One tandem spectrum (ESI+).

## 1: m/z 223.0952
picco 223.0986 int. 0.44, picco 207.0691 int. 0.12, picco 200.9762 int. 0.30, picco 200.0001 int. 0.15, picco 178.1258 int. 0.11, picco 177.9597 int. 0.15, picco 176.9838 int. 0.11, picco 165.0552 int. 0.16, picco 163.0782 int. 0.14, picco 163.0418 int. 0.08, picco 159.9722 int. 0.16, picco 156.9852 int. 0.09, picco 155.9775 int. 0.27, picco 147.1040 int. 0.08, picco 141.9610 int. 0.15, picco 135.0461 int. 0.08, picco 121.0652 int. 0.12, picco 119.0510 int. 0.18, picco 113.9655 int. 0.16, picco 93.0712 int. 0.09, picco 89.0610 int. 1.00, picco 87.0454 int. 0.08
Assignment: Ion formula probably C10H16NaO4+. This scan alone may not settle the call. Retention time: 1.7 min.

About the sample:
Organism or sample type: Zea mays with Bacillus subtilis
MS platform: Q-Exactive
Preparation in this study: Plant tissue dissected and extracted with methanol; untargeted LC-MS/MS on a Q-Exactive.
Treatment: Bacillus subtilis inoculation
Extract: methanol
Material: corn plant tissue
Study: Corn-Bacillus Interaction V
MassIVE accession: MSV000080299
